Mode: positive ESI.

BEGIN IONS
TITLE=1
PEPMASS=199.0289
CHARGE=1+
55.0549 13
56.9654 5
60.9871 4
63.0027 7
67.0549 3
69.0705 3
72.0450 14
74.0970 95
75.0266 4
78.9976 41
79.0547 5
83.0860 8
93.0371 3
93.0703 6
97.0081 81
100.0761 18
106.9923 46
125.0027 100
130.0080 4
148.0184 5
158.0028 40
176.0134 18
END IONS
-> Fragments with one fitting formula: 72.0450 C3H6NO+, 55.0549 C4H7+. No formula scored well. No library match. tR 408 s.

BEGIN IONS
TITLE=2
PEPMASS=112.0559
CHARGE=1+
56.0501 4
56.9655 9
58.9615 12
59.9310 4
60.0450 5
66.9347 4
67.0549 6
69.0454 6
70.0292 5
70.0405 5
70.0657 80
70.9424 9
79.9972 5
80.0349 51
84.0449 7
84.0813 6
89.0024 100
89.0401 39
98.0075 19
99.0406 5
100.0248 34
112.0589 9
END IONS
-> No formula scored well. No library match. tR 411 s.

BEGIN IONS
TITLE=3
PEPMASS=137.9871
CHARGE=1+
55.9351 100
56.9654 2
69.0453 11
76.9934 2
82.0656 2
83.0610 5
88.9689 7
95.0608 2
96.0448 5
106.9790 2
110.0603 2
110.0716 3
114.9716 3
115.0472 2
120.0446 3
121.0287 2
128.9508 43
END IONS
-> Reads as inorganic or metal-containing ion. Estimated probability 0.80. tR 417 s.

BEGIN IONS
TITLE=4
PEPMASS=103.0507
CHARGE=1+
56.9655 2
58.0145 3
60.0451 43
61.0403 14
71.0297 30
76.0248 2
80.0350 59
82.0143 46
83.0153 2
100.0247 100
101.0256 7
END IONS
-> Losses from the precursor: C2H2O to 61.0403, HNCO to 60.0451. Fragments with one fitting formula: 60.0451 C2H6NO+. No formula scored well. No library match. tR 420 s.

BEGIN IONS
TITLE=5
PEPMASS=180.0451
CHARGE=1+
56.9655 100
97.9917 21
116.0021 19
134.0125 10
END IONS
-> Probably not a sample metabolite as such: calcium adduct ion, CaC6H10N3O+. Estimated probability 0.90. tR 416 s.

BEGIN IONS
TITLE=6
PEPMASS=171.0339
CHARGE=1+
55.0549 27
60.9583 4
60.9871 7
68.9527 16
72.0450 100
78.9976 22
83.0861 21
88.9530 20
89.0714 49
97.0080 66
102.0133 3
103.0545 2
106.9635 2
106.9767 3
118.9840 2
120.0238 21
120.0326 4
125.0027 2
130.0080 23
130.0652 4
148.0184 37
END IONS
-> Fragments with one fitting formula: 55.0549 C4H7+. No formula scored well. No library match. tR 417 s.

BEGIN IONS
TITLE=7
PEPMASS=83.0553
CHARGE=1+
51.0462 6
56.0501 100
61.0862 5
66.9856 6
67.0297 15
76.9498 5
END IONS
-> No formula scored well. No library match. tR 410 s.

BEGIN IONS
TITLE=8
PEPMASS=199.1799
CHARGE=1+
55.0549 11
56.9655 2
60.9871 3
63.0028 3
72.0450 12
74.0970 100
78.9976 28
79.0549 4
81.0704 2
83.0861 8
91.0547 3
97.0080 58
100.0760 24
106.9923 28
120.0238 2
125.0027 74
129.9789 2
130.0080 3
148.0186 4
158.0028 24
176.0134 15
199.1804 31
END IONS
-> Ion C11H23N2O+, likely [M+H]+ of C11H22N2O; structure open. Some main peaks are unassigned, so the spectrum may be mixed. tR 419 s.

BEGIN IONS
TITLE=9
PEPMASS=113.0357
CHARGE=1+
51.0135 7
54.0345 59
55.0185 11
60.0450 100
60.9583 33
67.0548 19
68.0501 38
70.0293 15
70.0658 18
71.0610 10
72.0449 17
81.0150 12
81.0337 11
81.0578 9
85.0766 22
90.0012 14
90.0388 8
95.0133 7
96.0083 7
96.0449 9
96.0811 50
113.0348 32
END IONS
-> Ion C4H5N2O2+, likely [M+H]+ of C4H4N2O2; structure open. tR 407 s.

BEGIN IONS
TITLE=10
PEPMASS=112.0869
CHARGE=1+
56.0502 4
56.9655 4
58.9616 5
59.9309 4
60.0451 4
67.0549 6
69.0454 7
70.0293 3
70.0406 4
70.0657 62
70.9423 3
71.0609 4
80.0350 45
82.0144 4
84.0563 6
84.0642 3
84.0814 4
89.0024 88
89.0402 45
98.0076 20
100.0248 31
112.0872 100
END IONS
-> Tentative composition C5H10N3+. The call may need more than this one scan. Some main peaks are unassigned, so the spectrum may be mixed. tR 417 s.

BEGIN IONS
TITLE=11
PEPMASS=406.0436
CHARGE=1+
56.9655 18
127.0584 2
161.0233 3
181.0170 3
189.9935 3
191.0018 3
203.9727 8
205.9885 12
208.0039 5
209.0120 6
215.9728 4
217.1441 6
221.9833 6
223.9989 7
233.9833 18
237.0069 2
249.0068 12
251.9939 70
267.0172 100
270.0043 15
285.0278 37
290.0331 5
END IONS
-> Reads as metal adduct ion. Estimated probability 0.78. tR 410 s.

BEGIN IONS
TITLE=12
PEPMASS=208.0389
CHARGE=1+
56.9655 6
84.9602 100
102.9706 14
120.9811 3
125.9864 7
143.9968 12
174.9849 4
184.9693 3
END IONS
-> Reads as inorganic or metal-containing ion. Estimated probability 0.80. tR 412 s.

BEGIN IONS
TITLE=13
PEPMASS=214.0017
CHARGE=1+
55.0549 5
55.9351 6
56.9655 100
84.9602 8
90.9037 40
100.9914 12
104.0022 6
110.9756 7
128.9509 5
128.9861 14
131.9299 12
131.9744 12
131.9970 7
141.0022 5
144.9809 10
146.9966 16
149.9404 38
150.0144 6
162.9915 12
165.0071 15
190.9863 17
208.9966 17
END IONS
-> Reads as inorganic or metal-containing ion. Estimated probability 0.80. tR 408 s.

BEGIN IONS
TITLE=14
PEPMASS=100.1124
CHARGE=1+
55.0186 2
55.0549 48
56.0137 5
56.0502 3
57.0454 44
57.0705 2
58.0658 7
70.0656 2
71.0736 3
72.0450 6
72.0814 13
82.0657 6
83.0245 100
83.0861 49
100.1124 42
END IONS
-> Ion C6H14N+, likely [M+H]+ of C6H13N; structure open. tR 419 s.

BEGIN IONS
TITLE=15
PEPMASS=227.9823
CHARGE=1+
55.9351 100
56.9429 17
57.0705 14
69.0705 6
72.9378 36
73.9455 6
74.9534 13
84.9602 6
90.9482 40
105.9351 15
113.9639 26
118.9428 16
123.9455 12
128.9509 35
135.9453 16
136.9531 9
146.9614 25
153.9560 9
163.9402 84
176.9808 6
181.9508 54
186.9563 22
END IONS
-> Reads as inorganic or metal-containing ion. Estimated probability 0.80. tR 408 s.

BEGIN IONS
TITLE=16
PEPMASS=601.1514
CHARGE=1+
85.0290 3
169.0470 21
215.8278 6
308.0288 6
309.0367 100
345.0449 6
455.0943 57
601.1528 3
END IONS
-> Composition C27H30NaO14+; not identified further. tR 413 s.

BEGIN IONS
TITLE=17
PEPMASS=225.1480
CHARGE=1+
71.0497 41 C4H7O+
71.9525 15
79.0548 13 C6H7+
81.0704 16 C6H9+
91.0547 19 C7H7+
95.0860 15 C7H11+
97.0652 14 C6H9O+
99.0445 65 C5H7O2+
101.9502 100
105.0702 14 C8H9+
107.0858 30 C8H11+
109.0650 22 C7H9O+
119.9606 51
121.1013 21 C9H13+
123.0807 19 C8H11O+
123.1171 13 C9H15+
137.9711 37
160.9868 34
165.1275 14 C11H17O+ loss of C2H4O2
167.1067 19 C10H15O2+ loss of C3H6O
178.9773 18
183.1379 31 C11H19O2+ loss of C2H2O
END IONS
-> Tentative composition C13H21O3+. Estimated probability 0.68. tR 413 s.

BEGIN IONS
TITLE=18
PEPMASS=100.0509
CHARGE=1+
55.0185 3
55.0549 36
56.0138 7 C2H2NO+ loss of CH4N2
56.0502 3
57.0454 42 C2H5N2+ loss of HNCO
57.0706 4
58.0658 5
72.0450 5
72.0814 19
82.0292 2
82.0657 4
83.0246 100 C3H3N2O+ loss of NH3
83.0861 41
100.0510 75 C3H6N3O+ (precursor)
END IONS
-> Tentative composition C3H6N3O+. Estimated probability 0.80. tR 407 s.

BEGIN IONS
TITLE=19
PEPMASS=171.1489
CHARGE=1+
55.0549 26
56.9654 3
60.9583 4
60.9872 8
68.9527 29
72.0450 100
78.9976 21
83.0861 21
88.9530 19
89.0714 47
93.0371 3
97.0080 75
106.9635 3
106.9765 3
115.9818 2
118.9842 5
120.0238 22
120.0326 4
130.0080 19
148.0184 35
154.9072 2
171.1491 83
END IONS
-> Tentatively 3-Cyclohexyl-1,1-dimethylurea, CN(C)C(=O)NC1CCCCC1 (C9H18N2O, [M+H]+). tR 409 s.

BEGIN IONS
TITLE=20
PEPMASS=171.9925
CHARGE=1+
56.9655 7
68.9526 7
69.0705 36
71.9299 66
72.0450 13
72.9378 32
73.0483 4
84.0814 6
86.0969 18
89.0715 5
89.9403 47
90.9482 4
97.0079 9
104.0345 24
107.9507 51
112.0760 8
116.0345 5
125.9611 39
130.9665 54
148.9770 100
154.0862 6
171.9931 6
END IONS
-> Reads as inorganic or metal-containing ion. Estimated probability 0.80. tR 408 s.

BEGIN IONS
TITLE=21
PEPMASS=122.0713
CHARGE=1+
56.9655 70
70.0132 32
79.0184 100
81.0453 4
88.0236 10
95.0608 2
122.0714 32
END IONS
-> Tentative composition C6H8N3+. The call may need more than this one scan. Some main peaks are unassigned, so the spectrum may be mixed. tR 416 s.

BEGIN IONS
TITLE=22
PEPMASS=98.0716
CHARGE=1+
55.0549 4
56.0502 100 C3H6N+ loss of CH2N2
56.9655 42
57.0454 9 C2H5N2+ loss of C2H3N
70.0657 17
98.0717 61 C4H8N3+ (precursor)
END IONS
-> Ion C4H8N3+, likely [M+H]+ of C4H7N3; structure open. Estimated probability 0.90. tR 421 s.

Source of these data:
Species: Arabidopsis thaliana
Instrument: Q Exactive
Sample metadata: material: leaves; extract: methanol-water (1:1); treatment: wounding; time: 0 h after wounding; setting: far-red enriched light; genotype: wild type (Col); method: C18 reverse phase, positive ESI, Q Exactive
Data set: Athaliana WT mutant 0-6h positive mode
